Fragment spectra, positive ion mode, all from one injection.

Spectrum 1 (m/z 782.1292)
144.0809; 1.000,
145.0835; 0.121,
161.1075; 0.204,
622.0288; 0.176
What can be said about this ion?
Low-mass fragments fit 161.1075 C10H13N2+, 144.0809 C10H10N+. Formula: undetermined. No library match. Eluted at 1.8 min.

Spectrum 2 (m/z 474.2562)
70.0645; 0.066 [C4H8N+],
86.0956; 0.064 [C5H12N+],
139.0864; 0.057 [C7H11N2O+],
157.0970; 0.097 [C7H13N2O2+],
173.1278; 0.062 [C8H17N2O2+],
183.1133; 0.085 [C9H15N2O2+],
184.0615; 0.044,
185.0903; 0.071,
187.1081; 1.000 [C8H15N2O3+],
188.1128; 0.056,
195.0785; 0.083,
223.0690; 0.334,
224.0757; 0.046,
256.1256; 0.047 [C6H18N5O6+],
260.1945; 0.047,
274.1370; 0.136,
340.1527; 0.046,
415.1975; 0.052
Best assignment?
Ion formula probably C20H36N5O8+. This scan alone may not settle the call. Estimated probability 0.67. Eluted at 2.5 min.

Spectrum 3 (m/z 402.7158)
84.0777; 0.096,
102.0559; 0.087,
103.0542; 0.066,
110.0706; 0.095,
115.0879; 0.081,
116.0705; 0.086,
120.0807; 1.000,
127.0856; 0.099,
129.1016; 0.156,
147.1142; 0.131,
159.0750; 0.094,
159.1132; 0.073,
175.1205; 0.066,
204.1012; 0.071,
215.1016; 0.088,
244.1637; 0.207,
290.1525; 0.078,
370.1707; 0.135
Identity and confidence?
Low-mass fragments fit 159.1132 C7H15N2O2+, 120.0807 C8H10N+, 116.0705 C5H10NO2+, 103.0542 C8H7+. Formula: undetermined. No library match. Eluted at 2.6 min.

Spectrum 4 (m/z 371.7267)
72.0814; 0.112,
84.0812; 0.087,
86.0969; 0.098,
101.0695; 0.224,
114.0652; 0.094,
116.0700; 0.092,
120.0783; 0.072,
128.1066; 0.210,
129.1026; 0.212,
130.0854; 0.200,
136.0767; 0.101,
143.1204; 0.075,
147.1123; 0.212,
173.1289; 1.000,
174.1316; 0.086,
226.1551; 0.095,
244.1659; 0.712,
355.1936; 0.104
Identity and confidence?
Low-mass fragments fit 129.1026 C6H13N2O+, 128.1066 C7H14NO+, 86.0969 C5H12N+, 84.0812 C5H10N+. Formula: undetermined. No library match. Eluted at 2.7 min.

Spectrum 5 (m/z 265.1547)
72.0811; 0.445 [C4H10N+],
103.0516; 0.053,
107.0480; 0.055,
110.0720; 0.063,
120.0812; 1.000 [C8H10N+],
121.0834; 0.048,
122.0709; 0.067,
128.0706; 0.060 [C6H10NO2+],
129.1007; 0.048,
130.0677; 0.050,
149.0673; 0.059,
166.0860; 0.137 [C9H12NO2+]
What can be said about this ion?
C14H21N2O3+; most likely C14H20N2O3 as [M+H]+. No structure assigned. Likely class: Carboxylic acids and derivatives. Estimated probability 0.98. Eluted at 2.7 min.
Structure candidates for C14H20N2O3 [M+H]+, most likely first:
Valylphenylalanine, CC(C)C(N)C(=O)NC(Cc1ccccc1)C(=O)O, p=0.10
something else, p=0.90

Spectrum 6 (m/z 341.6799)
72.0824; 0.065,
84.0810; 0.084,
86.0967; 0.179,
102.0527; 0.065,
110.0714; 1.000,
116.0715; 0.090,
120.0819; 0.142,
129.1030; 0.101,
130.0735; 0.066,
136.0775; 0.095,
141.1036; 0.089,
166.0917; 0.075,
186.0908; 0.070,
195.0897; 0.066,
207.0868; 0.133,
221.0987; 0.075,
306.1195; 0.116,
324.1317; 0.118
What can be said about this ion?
Low-mass fragments fit 110.0714 C5H8N3+, 86.0967 C5H12N+, 84.0810 C5H10N+. Formula: undetermined. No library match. Eluted at 2.7 min.

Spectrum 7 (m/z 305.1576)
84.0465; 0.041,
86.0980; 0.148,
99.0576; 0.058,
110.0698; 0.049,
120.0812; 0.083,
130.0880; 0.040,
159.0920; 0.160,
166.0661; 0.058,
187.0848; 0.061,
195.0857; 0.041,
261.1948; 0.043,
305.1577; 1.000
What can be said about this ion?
Low-mass fragments fit 120.0812 C8H10N+. Formula: undetermined. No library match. Eluted at 2.7 min.

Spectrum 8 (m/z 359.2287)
70.0662; 0.121,
72.0818; 0.156 [C4H10N+],
83.0616; 0.115,
84.0444; 0.221 [C4H6NO+],
84.0801; 0.057 [C5H10N+],
86.0966; 0.251 [C5H12N+],
101.0703; 0.095 [C4H9N2O+],
110.0965; 0.071 [C7H12N+],
129.0678; 0.102,
132.1032; 0.091,
138.0915; 0.415 [C8H12NO+],
141.1039; 0.072,
155.1179; 0.204 [C8H15N2O+],
182.1285; 0.728 [C9H16N3O+],
183.1139; 1.000 [C9H15N2O2+],
184.1187; 0.119,
200.1394; 0.466 [C9H18N3O2+],
210.1252; 0.112 [C12H18O3+•]
Which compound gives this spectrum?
[M+H]+ of C16H30N4O5; a weak lead is Gln-Val-Leu, CC(C)CC(NC(=O)C(NC(=O)C(N)CCC(N)=O)C(C)C)C(=O)O or something close to it. Estimated probability 0.52. Eluted at 2.8 min.
Structure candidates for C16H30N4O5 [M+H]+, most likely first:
Gln-Val-Leu, CC(C)CC(NC(=O)C(NC(=O)C(N)CCC(N)=O)C(C)C)C(=O)O, p=0.37
Gln-Val-Ile, CCC(C)C(NC(=O)C(NC(=O)C(N)CCC(N)=O)C(C)C)C(=O)O, p=0.11
something else, p=0.52

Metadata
Organism: Acinonyx jubatus
Acquired on: maXis
This injection: treatment: Special Beef diet; health: healthy; material: feces
Title: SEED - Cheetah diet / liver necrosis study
Tags: cheetah, liver, diet, food, fecal
MassIVE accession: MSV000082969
